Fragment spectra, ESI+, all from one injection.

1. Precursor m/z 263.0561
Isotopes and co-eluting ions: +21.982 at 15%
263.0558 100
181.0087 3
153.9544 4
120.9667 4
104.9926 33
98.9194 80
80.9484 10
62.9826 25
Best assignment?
Reads as inorganic or metal-containing ion. (p = 0.80). It comes off at 0.4 min.

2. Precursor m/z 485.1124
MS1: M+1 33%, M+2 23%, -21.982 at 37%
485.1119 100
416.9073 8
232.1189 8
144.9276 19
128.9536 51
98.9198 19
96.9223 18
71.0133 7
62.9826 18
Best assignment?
Tentative composition C23H21F3N2NaO3S+. This ion alone may not settle the call. Much of the strong signal is not assigned to this ion. It comes off at 0.4 min.

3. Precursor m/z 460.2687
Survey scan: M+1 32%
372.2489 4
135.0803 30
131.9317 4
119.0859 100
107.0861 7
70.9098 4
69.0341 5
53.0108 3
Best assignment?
Tentative composition C26H38NO6+. This scan alone may not settle the call. (p = 0.80). It comes off at 0.5 min.
Assigned peaks: 69.0341: C4H5O+; 107.0861: C8H11+; 119.0859: C9H11+; 135.0803: C9H11O+

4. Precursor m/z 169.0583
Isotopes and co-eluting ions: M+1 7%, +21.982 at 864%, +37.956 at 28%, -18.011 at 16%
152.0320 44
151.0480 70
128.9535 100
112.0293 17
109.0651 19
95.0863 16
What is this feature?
[M+Na]+ of C5H10N2O3, probably Glutamine, NC(=O)CCC(N)C(=O)O. It comes off at 0.4 min.

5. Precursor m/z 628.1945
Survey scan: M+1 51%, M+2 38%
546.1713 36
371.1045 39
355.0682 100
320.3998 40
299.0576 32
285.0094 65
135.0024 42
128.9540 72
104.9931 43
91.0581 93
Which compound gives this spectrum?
Reads as siloxane background ion. This scan alone may not settle the call. (p = 0.93). It comes off at 0.3 min.

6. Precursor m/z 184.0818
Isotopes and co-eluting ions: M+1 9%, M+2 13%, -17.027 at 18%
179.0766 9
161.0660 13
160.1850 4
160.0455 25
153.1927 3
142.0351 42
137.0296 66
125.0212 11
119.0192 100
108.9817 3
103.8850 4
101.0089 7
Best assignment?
Likely magnesium adduct ion: MgC7H14NO3+. (p = 0.67). It comes off at 0.4 min.

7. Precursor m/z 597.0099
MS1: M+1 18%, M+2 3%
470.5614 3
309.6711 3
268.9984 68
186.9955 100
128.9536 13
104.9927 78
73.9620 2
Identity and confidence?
Likely salt cluster ion: C14H21O14Na8+. (p = 0.94). It comes off at 0.5 min.

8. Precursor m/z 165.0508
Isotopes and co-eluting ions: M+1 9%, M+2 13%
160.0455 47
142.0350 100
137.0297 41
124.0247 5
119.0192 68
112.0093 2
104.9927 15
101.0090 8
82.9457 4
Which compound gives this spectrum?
Likely magnesium adduct ion: MgC6H9N2O2+. (p = 0.76). It comes off at 0.5 min.

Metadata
Sample origin: Homo sapiens
Instrument: Thermo Scientific Q Exactive Orbitrap
Treatment: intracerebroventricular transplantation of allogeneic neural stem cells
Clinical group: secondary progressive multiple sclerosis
Time: 12 months after transplantation
Method: lipidomics positive mode
Material: cerebrospinal fluid
Sample: time group: FU12
Data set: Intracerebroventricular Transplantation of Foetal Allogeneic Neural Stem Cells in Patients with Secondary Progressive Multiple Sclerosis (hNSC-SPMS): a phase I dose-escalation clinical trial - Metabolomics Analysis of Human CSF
